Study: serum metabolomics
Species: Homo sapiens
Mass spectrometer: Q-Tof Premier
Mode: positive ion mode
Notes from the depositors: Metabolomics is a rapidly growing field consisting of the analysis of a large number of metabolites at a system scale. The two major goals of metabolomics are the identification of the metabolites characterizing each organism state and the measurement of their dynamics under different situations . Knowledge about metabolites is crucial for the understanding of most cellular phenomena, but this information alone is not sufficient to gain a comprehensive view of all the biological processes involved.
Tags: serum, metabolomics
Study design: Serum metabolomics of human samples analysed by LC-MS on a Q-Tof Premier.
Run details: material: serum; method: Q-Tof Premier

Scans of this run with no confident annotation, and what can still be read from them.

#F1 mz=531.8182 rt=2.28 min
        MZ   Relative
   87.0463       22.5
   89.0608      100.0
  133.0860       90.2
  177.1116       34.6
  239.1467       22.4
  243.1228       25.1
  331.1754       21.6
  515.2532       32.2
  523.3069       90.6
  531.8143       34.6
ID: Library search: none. No confident formula. Fragments with one fitting formula: 89.0608 C4H9O2+. Often a marker: 89.0608 (polyethylene glycol unit); isomers are possible.

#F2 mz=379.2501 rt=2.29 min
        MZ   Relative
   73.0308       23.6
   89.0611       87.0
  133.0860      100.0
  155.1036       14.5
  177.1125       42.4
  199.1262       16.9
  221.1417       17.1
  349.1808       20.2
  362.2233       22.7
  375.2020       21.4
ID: Ion formula probably C22H35O5+. This scan alone may not settle the call.

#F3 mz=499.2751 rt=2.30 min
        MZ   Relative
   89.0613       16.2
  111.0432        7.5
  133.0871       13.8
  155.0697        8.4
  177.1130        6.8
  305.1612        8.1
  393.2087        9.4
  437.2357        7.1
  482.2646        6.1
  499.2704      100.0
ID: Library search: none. No confident formula. Fragments with one fitting formula: 89.0613 C4H9O2+. Often a marker: 89.0613 (polyethylene glycol unit); isomers are possible.

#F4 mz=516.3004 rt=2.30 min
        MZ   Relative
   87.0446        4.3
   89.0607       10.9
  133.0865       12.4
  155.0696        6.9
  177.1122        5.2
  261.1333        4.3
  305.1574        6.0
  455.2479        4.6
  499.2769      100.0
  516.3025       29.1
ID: Tentatively OCCOCCOCCOCCOC1COC2C(OCCOCCOCCOCCO)COC12 (C22H42O12, [M+NH4]+).
Ranked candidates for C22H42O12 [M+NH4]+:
- OCCOCCOCCOCCOC1COC2C(OCCOCCOCCOCCO)COC12: 0.56
- O=C(CCCCC(=O)OCCOCCOCCOCCO)OCCOCCOCCOCCO: 0.07
- something else: 0.37
Peak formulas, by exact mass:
- 516.3025 precursor
- 499.2769 C22H43O12+ (loss of NH3)
- 455.2479 C20H39O11+ (loss of C2H7NO)
- 261.1333 C12H21O6+
- 177.1122 C8H17O4+
- 155.0696 C8H11O3+
- 133.0865 C6H13O3+
- 89.0607 C4H9O2+
- 87.0446 C4H7O2+

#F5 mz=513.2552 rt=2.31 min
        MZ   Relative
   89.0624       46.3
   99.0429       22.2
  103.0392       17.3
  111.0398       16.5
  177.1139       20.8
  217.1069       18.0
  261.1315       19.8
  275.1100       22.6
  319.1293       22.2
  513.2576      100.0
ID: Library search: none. No confident formula. Fragments with one fitting formula: 103.0392 C4H7O3+.

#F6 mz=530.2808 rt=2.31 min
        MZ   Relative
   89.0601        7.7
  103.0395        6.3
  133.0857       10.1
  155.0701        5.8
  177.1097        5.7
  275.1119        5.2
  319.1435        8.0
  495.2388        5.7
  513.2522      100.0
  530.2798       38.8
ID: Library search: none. Formula candidates: C28H40N3O7+ (score 0.12, explains 91%). Fragments with one fitting formula: 103.0395 C4H7O3+, 89.0601 C4H9O2+.

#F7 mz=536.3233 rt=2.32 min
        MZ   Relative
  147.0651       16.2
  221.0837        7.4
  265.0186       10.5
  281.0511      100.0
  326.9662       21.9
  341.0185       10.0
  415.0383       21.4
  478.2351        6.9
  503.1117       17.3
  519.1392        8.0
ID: Reads as siloxane background ion.

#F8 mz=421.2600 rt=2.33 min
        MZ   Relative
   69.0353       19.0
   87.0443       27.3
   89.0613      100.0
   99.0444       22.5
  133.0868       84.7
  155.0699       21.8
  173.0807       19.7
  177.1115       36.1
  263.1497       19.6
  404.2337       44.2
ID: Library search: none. No confident formula. Fragments with one fitting formula: 89.0613 C4H9O2+, 87.0443 C4H7O2+. Often a marker: 89.0613 (polyethylene glycol unit); isomers are possible.

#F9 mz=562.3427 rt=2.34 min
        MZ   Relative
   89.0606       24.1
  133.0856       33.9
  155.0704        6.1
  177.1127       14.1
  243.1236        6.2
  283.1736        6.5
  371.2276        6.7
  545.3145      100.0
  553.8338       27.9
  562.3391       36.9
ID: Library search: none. Formula candidates: C28H52NO8S+ (score 0.16, explains 88%). Fragments with one fitting formula: 89.0606 C4H9O2+. Often a marker: 89.0606 (polyethylene glycol unit); isomers are possible.

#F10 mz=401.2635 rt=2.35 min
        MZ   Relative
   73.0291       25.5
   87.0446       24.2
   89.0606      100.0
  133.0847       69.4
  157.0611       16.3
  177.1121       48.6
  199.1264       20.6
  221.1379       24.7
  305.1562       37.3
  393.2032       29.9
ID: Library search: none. No confident formula. Fragments with one fitting formula: 89.0606 C4H9O2+, 87.0446 C4H7O2+, 73.0291 C3H5O2+. Often a marker: 89.0606 (polyethylene glycol unit); isomers are possible.

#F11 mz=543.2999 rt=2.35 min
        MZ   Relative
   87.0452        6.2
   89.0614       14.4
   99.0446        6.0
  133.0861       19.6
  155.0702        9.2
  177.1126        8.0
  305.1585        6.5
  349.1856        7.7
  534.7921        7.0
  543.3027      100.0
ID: C24H47O13+; most likely C24H46O13 as [M+H]+. No structure assigned.
Peak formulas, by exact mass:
- 543.3027 precursor
- 349.1856 C16H29O8+ (loss of C8H18O5)
- 305.1585 C14H25O7+
- 177.1126 C8H17O4+
- 155.0702 C8H11O3+
- 133.0861 C6H13O3+
- 99.0446 C5H7O2+
- 89.0614 C4H9O2+
- 87.0452 C4H7O2+

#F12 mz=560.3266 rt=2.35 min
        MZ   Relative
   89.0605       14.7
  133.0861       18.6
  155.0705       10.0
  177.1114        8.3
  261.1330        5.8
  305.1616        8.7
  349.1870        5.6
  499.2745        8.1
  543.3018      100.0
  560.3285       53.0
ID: Ion formula probably C24H50NO13+.
Peak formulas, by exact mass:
- 560.3285 precursor
- 543.3018 C24H47O13+ (loss of NH3)
- 499.2745 C22H43O12+ (loss of C2H7NO)
- 305.1616 C14H25O7+
- 261.1330 C12H21O6+
- 155.0705 C8H11O3+
- 133.0861 C6H13O3+
- 89.0605 C4H9O2+

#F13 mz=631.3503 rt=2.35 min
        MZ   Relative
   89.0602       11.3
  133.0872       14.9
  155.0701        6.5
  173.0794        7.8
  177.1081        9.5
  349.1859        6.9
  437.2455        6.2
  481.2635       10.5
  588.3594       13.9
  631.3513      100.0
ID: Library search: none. No confident formula. Fragments with one fitting formula: 89.0602 C4H9O2+. Often a marker: 89.0602 (polyethylene glycol unit); isomers are possible.

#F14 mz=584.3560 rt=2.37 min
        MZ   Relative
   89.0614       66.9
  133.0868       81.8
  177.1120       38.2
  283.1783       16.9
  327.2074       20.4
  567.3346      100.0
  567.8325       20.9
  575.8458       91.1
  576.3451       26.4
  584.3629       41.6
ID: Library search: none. No confident formula. Neutral losses: NH3 to 567.3346. Fragments with one fitting formula: 89.0614 C4H9O2+. Often a marker: 89.0614 (polyethylene glycol unit); isomers are possible.

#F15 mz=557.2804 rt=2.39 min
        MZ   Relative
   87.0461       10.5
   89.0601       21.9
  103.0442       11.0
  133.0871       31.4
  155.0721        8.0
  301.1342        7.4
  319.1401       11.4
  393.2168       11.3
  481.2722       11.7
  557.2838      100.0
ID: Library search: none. No confident formula. Fragments with one fitting formula: 89.0601 C4H9O2+. Often a marker: 89.0601 (polyethylene glycol unit); isomers are possible.
